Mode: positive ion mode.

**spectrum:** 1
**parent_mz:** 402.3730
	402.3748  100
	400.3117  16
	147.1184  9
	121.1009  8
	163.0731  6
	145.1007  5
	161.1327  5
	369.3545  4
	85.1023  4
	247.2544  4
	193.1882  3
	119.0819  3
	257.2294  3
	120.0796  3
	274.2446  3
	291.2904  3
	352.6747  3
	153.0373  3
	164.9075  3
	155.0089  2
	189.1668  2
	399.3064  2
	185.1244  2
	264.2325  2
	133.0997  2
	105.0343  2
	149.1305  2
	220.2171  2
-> Best ion formula, uncertain: C27H48NO+. Retention 9.4 min.

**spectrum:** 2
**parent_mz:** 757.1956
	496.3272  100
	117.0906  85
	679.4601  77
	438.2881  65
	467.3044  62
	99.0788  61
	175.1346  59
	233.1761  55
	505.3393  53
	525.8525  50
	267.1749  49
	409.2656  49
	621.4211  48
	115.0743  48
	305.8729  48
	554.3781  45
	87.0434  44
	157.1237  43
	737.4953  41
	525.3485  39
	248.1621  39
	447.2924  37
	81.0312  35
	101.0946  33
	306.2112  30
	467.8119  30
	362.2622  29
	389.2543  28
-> Fragments with one fitting formula: 117.0906 C6H13O2+, 87.0434 C4H7O2+. Retention 9.2 min.

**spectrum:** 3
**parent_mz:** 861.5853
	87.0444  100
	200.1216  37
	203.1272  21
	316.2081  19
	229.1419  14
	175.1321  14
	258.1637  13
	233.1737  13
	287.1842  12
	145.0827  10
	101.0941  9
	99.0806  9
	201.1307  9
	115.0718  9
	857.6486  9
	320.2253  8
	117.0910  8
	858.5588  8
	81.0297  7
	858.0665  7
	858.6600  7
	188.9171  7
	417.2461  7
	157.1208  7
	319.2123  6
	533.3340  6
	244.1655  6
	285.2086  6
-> Fragments with one fitting formula: 117.0910 C6H13O2+, 99.0806 C6H11O+, 87.0444 C4H7O2+. Retention 9.4 min.

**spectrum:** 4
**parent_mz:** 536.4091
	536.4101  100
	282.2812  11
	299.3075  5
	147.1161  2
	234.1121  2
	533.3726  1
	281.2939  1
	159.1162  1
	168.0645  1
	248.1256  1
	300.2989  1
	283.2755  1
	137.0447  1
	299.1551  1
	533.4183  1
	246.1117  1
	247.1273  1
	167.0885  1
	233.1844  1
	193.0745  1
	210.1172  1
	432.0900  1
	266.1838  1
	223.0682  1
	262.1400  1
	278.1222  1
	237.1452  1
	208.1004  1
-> Best ion formula, uncertain: C35H54NO3+. This scan alone may not settle the call. Retention 9.2 min.

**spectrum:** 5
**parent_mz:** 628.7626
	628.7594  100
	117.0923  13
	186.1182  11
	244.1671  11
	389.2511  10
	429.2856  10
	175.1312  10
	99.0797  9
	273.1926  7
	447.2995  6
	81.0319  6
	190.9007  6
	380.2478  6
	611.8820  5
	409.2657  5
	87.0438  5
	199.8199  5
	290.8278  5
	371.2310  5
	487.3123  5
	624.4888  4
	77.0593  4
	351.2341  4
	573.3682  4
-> Likely inorganic or metal-containing ion. This scan alone may not settle the call. Retention 9.5 min.

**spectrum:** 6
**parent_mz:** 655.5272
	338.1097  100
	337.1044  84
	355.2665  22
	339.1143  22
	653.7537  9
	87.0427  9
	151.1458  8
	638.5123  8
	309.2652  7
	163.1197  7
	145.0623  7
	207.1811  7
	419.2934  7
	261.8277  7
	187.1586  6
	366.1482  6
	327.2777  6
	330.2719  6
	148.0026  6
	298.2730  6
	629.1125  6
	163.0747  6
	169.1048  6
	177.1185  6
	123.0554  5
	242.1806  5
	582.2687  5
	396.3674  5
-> The ion is C37H71N2O7+. This scan alone may not settle the call. Retention 9.4 min.

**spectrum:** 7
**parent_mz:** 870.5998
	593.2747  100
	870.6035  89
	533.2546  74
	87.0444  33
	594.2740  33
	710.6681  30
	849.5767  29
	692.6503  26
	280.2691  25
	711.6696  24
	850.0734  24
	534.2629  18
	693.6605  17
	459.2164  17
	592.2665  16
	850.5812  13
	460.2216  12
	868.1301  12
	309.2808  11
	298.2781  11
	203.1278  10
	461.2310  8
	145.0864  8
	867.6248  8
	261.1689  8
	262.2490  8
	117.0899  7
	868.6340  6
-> Fragments with one fitting formula: 87.0444 C4H7O2+. Retention 9.4 min.

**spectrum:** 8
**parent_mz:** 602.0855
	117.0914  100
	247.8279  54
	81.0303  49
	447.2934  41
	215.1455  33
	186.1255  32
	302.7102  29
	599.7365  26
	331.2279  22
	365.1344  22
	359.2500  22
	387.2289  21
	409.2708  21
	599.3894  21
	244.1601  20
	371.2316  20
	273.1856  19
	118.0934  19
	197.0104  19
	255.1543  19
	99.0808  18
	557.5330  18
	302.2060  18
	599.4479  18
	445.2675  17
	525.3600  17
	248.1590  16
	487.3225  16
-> Fragments with one fitting formula: 117.0914 C6H13O2+, 99.0808 C6H11O+. Retention 9.4 min.

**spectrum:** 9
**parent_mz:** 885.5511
	885.5547  100 "precursor"
	547.2342  92 "C33H31N4O4+"
	607.2549  67 "C35H35N4O6+"
	608.2544  29
	548.2431  22 "C35H34NO5+"
	606.2441  19
	117.0893  17
	806.5645  17
	87.0454  16
	108.0843  12
	233.1777  12 "C15H23NO+•"
	579.2702  11 "C35H37N3O5+•"
	882.6633  11
	609.2551  10
	549.2379  10
	476.2162  9 "C27H30N3O5+"
	473.1984  9
	580.2674  9
	474.2012  7 "C27H28N3O5+"
	87.0286  6
	563.3871  6 "C40H51O2+"
	200.1211  6
	579.2065  6
	547.4730  6
	881.6782  6
	882.4794  5
	175.1342  5
	506.2178  5
-> C55H73N4O6+; most likely C55H72N4O6 as [M+H]+. No structure assigned. Class: Tetrapyrroles and derivatives. Retention 9.5 min.
Structure candidates for C55H72N4O6 [M+H]+, most likely first: 32% Pheophytin-b, C=Cc1c(C)c2cc3nc(c4c5[nH]c(cc6nc(cc1[nH]2)C(C=O)=C6CC)c(C)c5C(=O)C4C(=O)OC)C(CCC(=O)OCC=C(C)CCCC(C)CCCC(C)CCCC(C)C)C3C | 9% C=CC1=C(C)c2cc3[nH]c(c4c5nc(cc6[nH]c(cc1n2)c(C=O)c6CC)C(C)=C5C(=O)C4C(=O)OC)C(CCC(=O)OCC=C(C)CCCC(C)CCCC(C)CCCC(C)C)C3C | 5% C=CC1=C(C)C2=NC1=CC1=NC(=C(CC)C1=CO)C=c1[nH]c3c(c1C)C(=O)C(C(=O)OC)C=3C1=NC(=C2)C(C)C1CCC(=O)OCC=C(C)CCCC(C)CCCC(C)CCCC(C)C | 4% CCC1=C(C)c2cc3[nH]c(cc4nc(c5c6[nH]c(cc1n2)c(C)c6C(=O)C=5C(=O)OC)C(CCC(=O)OCC=C(C)CCCC(C)CCCC(C)CCCC(C)C)=C4C)c(C)c3=C(C)O | 4% CCC1=C(C)c2cc3[nH]c(cc4nc(c5c6[nH]c(cc1n2)c(C)c6C(O)=C5C(=O)OC)C(CCC(=O)OCC=C(C)CCCC(C)CCCC(C)CCCC(C)C)=C4C)c(C)c3C(C)=O | 46% other

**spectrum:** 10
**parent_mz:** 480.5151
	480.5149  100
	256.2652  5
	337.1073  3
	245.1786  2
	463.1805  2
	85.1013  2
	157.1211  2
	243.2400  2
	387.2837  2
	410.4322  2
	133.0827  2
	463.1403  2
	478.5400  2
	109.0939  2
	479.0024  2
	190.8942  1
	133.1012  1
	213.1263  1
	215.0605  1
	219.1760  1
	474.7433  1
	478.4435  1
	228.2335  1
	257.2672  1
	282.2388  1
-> Best ion formula, uncertain: C32H66NO+. This scan alone may not settle the call. Retention 9.4 min.

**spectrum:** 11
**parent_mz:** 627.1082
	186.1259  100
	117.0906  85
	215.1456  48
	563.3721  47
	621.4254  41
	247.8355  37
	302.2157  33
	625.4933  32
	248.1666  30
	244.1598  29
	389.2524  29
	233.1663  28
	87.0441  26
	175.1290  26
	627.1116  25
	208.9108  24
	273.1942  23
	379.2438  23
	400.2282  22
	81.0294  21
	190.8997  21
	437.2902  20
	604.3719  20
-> Fragments with one fitting formula: 117.0906 C6H13O2+, 87.0441 C4H7O2+. Retention 9.5 min.

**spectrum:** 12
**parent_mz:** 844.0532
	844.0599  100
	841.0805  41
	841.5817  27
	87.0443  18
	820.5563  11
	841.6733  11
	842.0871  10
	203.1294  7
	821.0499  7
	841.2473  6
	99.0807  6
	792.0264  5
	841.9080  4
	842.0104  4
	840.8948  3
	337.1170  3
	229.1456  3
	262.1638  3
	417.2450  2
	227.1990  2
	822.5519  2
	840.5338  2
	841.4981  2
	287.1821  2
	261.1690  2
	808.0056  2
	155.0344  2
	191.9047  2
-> Fragments with one fitting formula: 99.0807 C6H11O+, 87.0443 C4H7O2+. Retention 9.3 min.

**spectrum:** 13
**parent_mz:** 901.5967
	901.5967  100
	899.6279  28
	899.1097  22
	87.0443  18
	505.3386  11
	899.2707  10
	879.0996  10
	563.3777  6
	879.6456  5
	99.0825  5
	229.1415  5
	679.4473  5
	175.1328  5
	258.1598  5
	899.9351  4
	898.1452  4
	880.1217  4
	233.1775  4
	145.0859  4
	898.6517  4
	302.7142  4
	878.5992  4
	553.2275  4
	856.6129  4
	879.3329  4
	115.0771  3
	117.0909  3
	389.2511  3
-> Fragments with one fitting formula: 145.0859 C7H13O3+, 117.0909 C6H13O2+, 87.0443 C4H7O2+. Retention 9.5 min.

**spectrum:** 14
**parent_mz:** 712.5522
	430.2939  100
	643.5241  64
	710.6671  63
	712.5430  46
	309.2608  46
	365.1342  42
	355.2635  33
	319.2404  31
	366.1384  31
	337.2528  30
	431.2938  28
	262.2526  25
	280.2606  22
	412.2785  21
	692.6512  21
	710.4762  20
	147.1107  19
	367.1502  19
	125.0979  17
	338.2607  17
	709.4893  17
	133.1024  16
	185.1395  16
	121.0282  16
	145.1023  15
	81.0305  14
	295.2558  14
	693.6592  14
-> Best ion formula, uncertain: C44H74NO6+. This scan alone may not settle the call. Retention 9.3 min.

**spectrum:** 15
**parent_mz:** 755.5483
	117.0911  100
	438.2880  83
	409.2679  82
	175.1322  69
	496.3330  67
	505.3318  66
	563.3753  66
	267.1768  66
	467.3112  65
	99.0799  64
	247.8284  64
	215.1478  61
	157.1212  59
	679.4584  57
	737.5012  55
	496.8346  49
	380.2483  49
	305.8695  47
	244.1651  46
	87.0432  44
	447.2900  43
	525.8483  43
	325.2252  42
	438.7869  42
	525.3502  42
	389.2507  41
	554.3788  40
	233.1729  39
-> Fragments with one fitting formula: 117.0911 C6H13O2+, 99.0799 C6H11O+. Retention 9.3 min.

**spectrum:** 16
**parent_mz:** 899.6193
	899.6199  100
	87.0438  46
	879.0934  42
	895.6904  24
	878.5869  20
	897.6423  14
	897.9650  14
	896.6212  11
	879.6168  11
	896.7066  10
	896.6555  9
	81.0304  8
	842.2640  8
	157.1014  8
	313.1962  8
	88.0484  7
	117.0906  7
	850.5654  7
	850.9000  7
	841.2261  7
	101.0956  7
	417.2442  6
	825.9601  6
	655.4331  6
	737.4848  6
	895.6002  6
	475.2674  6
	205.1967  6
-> Fragments with one fitting formula: 157.1014 C12H13+, 117.0906 C6H13O2+, 101.0956 C6H13O+, 87.0438 C4H7O2+. Retention 9.5 min.

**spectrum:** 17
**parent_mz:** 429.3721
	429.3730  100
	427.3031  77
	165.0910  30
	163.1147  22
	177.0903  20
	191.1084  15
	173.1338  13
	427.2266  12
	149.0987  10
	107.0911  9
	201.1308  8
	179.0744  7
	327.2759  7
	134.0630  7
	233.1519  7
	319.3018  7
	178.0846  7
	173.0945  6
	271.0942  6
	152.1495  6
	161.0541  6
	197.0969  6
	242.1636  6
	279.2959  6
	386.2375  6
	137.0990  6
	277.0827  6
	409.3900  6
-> The ion is C29H49O2+. This scan alone may not settle the call. Retention 9.3 min.

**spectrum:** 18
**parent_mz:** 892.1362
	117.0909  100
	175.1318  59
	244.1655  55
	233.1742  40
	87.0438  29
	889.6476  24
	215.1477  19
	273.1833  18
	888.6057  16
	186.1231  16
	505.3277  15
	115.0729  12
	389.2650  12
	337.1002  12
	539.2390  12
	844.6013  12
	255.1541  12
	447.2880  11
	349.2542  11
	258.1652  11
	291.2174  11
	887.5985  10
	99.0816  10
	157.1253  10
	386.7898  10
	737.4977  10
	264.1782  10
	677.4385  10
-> Fragments with one fitting formula: 117.0909 C6H13O2+, 87.0438 C4H7O2+. Retention 9.3 min.

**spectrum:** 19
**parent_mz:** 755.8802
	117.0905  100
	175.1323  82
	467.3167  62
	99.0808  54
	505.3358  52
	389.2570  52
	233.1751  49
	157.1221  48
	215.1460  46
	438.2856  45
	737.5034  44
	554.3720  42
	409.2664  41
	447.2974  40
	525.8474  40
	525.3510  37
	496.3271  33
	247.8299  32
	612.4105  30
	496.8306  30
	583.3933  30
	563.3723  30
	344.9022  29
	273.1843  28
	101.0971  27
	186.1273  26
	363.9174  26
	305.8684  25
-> Fragments with one fitting formula: 157.1221 C9H17O2+, 117.0905 C6H13O2+, 99.0808 C6H11O+. Retention 9.3 min.

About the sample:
Organism or sample type: Homo sapiens
Acquired on: maXis
Material: feces
Data set: Danone fermentation study
Keywords: fecal, fermentation, fermented foods
